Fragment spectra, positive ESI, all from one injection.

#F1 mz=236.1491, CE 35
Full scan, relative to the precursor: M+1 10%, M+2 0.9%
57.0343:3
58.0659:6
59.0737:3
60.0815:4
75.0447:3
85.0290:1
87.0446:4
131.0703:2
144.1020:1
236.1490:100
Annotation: [M+H]+ of C10H21NO5, probably C[N+](C)(C)C(CCOCC(O)CO)C(=O)[O-]. Likely class: Carboxylic acids and derivatives. Retention time: 550 s.
Chance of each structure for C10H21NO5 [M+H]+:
  C[N+](C)(C)C(CCOCC(O)CO)C(=O)[O-], p=0.76
  something else, p=0.24
Annotated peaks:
  57.0343 C3H5O+ (loss of C7H17NO4)
  58.0659 C3H8N+ (loss of C7H14O5)
  60.0815 C3H10N+ protonated trimethylamine
  75.0447 C3H7O2+ (loss of C7H15NO3)
  85.0290 C4H5O2+ (loss of C6H17NO3)
  87.0446 C4H7O2+ (loss of C6H15NO3)
  131.0703 C6H11O3+ (loss of C4H11NO2)
  144.1020 C7H14NO2+ (piece *CCC(C(=O)[O-])[N+](C)(C)C)
  236.1490 C10H22NO5+ (precursor)

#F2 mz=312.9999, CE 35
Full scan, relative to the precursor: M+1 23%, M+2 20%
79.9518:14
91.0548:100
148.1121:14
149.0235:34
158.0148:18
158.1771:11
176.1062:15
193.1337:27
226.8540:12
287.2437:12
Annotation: Small ions: 91.0548 C7H7+. Often a marker: 91.0548 (benzyl or tropylium); isomers are possible. Retention time: 545 s.

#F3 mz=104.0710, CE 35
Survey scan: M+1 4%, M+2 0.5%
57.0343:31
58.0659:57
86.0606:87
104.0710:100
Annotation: [M+H]+ of C4H9NO2; a weak lead is 3-aminoisobutanoic acid, CC(CN)C(=O)O or something close to it. Retention time: 559 s.
Chance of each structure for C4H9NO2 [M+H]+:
  3-aminoisobutanoic acid, CC(CN)C(=O)O, p=0.34
  something else, p=0.66
Annotated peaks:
  57.0343 C3H5O+ (loss of CH5NO)
  58.0659 C3H8N+ (loss of CH2O2)
  86.0606 C4H8NO+ (loss of H2O)
  104.0710 C4H10NO2+ (precursor)

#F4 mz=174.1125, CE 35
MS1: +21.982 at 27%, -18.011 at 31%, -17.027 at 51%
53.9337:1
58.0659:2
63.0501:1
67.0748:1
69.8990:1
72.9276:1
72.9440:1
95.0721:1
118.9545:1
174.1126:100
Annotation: Ion formula probably C8H16NO3+. Retention time: 560 s.

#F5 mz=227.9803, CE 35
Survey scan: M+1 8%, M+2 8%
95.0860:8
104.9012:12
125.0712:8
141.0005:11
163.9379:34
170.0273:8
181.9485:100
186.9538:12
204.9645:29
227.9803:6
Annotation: Unassigned. Retention time: 560 s.

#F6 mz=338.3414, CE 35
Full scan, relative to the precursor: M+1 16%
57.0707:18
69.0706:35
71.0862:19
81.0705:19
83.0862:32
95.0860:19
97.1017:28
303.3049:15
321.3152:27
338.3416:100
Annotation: C22H44NO+; most likely C22H43NO as [M+H]+. No structure assigned. Likely class: Fatty Acyls. Retention time: 558 s.
Annotated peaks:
  57.0707 C4H9+
  69.0706 C5H9+
  71.0862 C5H11+
  81.0705 C6H9+
  83.0862 C6H11+
  95.0860 C7H11+
  97.1017 C7H13+
  303.3049 C22H39+ (loss of H2O + NH3)
  321.3152 C22H41O+ (loss of NH3)
  338.3416 C22H44NO+ (precursor)

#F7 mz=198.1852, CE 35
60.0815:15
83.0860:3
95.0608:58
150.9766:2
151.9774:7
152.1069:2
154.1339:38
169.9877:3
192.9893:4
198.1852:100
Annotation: Ion formula probably C12H24NO+. The spectrum may be mixed. Retention time: 551 s.

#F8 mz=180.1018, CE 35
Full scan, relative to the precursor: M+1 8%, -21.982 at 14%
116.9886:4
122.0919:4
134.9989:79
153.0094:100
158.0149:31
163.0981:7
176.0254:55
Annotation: Composition C10H14NO2+; not identified further. A better scan would help confirm this. Some main peaks are unassigned, so the spectrum may be mixed. Retention time: 547 s.

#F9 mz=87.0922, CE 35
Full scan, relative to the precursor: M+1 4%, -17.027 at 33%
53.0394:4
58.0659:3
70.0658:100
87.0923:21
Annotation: C4H11N2+; most likely C4H10N2 as [M+H]+. No structure assigned. Retention time: 560 s.
Annotated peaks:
  70.0658 C4H8N+ (loss of NH3)
  87.0923 C4H11N2+ (precursor)

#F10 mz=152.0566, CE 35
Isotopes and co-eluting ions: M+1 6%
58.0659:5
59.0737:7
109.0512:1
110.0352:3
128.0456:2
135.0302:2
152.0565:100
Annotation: Losses from the precursor: NH3 to 135.0302, HNCO to 109.0512. Small ions: 135.0302 C5H3N4O+, 110.0352 C4H4N3O+, 109.0512 C4H5N4+. Retention time: 550 s.

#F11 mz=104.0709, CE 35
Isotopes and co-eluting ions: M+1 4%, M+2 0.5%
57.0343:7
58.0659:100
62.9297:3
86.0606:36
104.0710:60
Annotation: [M+H]+ of C4H9NO2; a weak lead is 3-aminoisobutanoic acid, CC(CN)C(=O)O or something close to it. Retention time: 548 s.
Chance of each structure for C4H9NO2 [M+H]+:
  3-aminoisobutanoic acid, CC(CN)C(=O)O, p=0.18
  something else, p=0.82
Annotated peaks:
  57.0343 C3H5O+ (loss of CH5NO)
  58.0659 C3H8N+ (loss of CH2O2)
  86.0606 C4H8NO+ (loss of H2O)
  104.0710 C4H10NO2+ (precursor)

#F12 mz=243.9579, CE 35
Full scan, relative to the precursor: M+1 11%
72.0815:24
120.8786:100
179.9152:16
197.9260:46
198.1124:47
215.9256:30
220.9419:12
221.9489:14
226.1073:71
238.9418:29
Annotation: Reads as inorganic or metal-containing ion. Retention time: 548 s.

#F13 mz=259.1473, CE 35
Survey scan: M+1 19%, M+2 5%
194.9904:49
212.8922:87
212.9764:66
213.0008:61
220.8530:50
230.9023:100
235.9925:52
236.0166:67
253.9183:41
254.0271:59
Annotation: No confident match or formula. Retention time: 559 s.

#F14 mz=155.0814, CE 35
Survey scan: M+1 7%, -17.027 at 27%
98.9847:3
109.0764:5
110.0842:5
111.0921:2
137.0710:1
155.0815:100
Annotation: C7H11N2O2+; most likely C7H10N2O2 as [M+H]+. No structure assigned. Retention time: 554 s.
Chance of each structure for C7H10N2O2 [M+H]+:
  2-(3,5-dimethylimidazol-4-yl)acetic acid, Cc1ncn(C)c1CC(=O)O, p=0.10
  something else, p=0.90
Annotated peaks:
  109.0764 C6H9N2+ (loss of CH2O2)
  111.0921 C6H11N2+ (loss of CO2)
  137.0710 C7H9N2O+ (loss of H2O)
  155.0815 C7H11N2O2+ (precursor)

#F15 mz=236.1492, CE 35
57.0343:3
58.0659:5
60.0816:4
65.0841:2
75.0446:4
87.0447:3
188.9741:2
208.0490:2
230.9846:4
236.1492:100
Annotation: Composition C10H22NO5+; not identified further. A better scan would help confirm this. Retention time: 561 s.

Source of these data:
Mass spectrometer: Q Exactive
Run type: pooled QC
Method: HILIC positive mode DDA
This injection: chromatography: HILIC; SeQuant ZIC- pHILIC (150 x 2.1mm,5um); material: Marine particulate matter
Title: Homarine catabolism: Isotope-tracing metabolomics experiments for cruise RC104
